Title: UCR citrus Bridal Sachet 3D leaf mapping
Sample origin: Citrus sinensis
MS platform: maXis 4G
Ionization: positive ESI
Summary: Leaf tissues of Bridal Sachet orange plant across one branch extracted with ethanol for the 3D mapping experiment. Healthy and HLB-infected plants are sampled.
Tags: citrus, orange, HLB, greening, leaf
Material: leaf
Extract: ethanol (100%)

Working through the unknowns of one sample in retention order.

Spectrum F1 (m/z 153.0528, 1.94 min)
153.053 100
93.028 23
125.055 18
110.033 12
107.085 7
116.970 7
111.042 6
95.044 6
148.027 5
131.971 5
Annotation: Best ion formula, uncertain: C6H10NaO3+. This scan alone may not settle the call.

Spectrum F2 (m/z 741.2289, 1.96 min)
271.059 100 C15H11O5+
433.111 34 C21H21O10+
741.226 33 C33H41O19+ precursor
434.118 29
595.178 18 C31H31O12+
409.850 11
469.029 11
272.059 11
595.134 11
409.988 9
397.970 9
399.307 9
459.476 8
465.113 8
Annotation: Best ion formula, uncertain: C33H41O19+. Estimated probability 0.57.
Ranked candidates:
Pelargonidin 3-robinobioside-5-glucoside, CC1OC(OCC2OC(Oc3cc4c(OC5OC(CO)C(O)C(O)C5O)cc(O)cc4[o+]c3-c3ccc(O)cc3)C(O)C(O)C2O)C(O)C(O)C1O as [M]+: 0.08
CC1OC(OC2C(Oc3cc(O)c4c(=O)cc(-c5ccc(OC6OC(CO)C(O)C(O)C6O)cc5)oc4c3)OC(CO)C(O)C2O)C(O)C(O)C1O as [M+H]+: 0.04
CC1OC(OC2C(OC3C(CO)OC(Oc4cc(O)c5c(=O)c(-c6ccc(O)cc6)coc5c4)C(O)C3O)OC(CO)C(O)C2O)C(O)C(O)C1O as [M+H]+: 0.04
none of these: 0.84

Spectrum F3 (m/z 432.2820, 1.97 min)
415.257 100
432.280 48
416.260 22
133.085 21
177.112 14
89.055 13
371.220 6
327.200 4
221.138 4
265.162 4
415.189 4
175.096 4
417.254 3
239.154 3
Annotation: Best ion formula, uncertain: C18H42NO10+. This scan alone may not settle the call.

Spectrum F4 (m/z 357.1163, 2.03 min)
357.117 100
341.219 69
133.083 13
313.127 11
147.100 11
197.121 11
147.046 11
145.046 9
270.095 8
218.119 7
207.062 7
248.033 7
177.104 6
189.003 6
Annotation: The ion is C14H22NaO9+. Another ion of the same compound would help confirm this.

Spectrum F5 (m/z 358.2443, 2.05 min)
341.215 100 C15H33O8+ loss of NH3
358.246 44 C15H36NO8+ precursor
103.071 31
147.038 16
342.218 12
133.081 12
313.113 11
149.099 10
337.020 9
177.058 9
147.093 8
275.085 8
191.015 8
253.165 8 C11H25O6+
Annotation: Likely formula C15H32O8 ([M+NH4]+, ion C15H36NO8+). Likely class: Organooxygen compounds. This scan alone may not settle the call. Estimated probability 0.92.
Ranked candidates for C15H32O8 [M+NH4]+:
COCCOCCOCCOCCOCCOCCOCCO: 0.40
OCCCOCCOCCOCCOCCOCCOCCO: 0.22
CC(O)COCCOCCOCCOCCOCCOCCO: 0.03
none of these: 0.35

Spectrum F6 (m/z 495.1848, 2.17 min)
495.182 100 C24H31O11+ precursor
289.053 39 C11H13O9+
311.147 16 C16H23O6+
363.059 6
177.052 5
245.064 5 C10H13O7+
325.034 5
234.020 4
431.240 4
167.094 4
147.120 4
475.257 4
86.090 4
466.373 4
Annotation: Best ion formula, uncertain: C24H31O11+. This scan alone may not settle the call. Estimated probability 0.82.

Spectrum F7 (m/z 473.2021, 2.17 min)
207.137 100 C13H19O2+
225.147 73 C13H21O3+
189.129 30
123.112 22
208.077 14
177.111 9
207.066 9 C11H11O4+
471.222 9
143.000 9
232.991 8 C7H5O9+
363.031 8
361.084 8
273.121 7
293.090 7
Annotation: Best ion formula, uncertain: C22H33O11+. Estimated probability 0.80.

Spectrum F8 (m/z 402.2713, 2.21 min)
385.243 100 C17H37O9+ loss of NH3
402.268 72 C17H40NO9+ precursor
89.056 49
103.070 34
147.102 22 C7H15O3+
133.082 20
177.050 16
177.114 12
386.252 10
355.078 10
192.144 9
279.172 9
329.178 8 C13H29O9+ loss of C4H11N
236.156 8
Annotation: Likely formula C17H36O9 ([M+NH4]+, ion C17H40NO9+). This scan alone may not settle the call. Estimated probability 0.92.
Ranked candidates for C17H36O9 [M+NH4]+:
COCCOCCOCCOCCOCCOCCOCCOCCO: 0.47
none of these: 0.53
